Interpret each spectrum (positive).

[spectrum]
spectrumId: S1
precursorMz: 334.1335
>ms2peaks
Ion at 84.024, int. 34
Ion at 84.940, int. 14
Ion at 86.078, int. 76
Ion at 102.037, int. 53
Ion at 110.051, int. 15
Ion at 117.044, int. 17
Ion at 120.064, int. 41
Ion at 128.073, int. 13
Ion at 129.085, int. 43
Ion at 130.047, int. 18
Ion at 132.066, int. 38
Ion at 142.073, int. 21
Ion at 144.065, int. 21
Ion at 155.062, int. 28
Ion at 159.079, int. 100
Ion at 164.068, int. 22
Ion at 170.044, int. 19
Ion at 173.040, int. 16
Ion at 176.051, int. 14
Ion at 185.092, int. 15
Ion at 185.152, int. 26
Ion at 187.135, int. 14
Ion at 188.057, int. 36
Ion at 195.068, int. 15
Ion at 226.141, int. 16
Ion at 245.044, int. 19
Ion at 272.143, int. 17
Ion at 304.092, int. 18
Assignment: Small ions: 132.066 C5H10NO3+, 117.044 C7H5N2+. RT = 2.1 min

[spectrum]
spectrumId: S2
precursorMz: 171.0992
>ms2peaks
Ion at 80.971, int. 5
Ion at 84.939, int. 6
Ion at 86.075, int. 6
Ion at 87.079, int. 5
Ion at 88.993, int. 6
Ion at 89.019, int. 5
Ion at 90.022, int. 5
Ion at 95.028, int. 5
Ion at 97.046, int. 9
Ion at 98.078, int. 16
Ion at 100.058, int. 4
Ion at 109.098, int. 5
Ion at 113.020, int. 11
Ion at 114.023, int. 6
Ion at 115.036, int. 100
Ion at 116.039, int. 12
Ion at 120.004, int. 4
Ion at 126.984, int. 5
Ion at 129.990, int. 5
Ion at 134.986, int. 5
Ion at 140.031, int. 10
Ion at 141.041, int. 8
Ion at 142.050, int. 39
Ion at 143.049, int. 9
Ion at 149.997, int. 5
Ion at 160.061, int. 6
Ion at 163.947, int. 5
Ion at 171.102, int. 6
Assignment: Ion formula probably C7H16NaO3+. (p = 0.75). RT = 2.1 min.
Annotated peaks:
  m/z 113.020 C3H6NaO3+ loss of C4H10
  m/z 115.036 C3H8NaO3+ loss of C4H8
Candidates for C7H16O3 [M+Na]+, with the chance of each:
  3-[(2-methylpropan-2-yl)oxy]propane-1,2-diol, CC(C)(C)OCC(O)CO, p=0.29
  2-[(2-methylpropan-2-yl)oxy]propane-1,3-diol, CC(C)(C)OC(CO)CO, p=0.06
  not listed, p=0.65

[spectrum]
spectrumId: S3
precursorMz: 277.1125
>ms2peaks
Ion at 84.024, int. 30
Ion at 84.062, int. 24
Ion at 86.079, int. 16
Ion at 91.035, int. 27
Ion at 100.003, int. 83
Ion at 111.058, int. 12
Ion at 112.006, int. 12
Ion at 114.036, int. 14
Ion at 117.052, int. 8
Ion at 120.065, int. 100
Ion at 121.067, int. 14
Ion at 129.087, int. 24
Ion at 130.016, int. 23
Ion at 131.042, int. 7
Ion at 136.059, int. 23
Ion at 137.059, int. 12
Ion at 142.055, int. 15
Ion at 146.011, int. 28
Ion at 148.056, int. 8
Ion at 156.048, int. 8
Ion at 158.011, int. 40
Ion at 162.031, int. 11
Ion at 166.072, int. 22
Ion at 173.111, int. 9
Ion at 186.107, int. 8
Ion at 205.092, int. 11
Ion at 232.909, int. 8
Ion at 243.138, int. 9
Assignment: Small ions: 120.065 C4H10NO3+, 100.003 C3H2NO3+. RT = 2.1 min

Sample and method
MS platform: maXis
Medium: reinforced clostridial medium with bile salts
Time: 72 h anaerobic incubation
Run type: medium control
Extract: methanol
Method: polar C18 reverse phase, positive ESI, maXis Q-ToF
Strain: Prevotella amnii CRIS 21A_A
Dataset: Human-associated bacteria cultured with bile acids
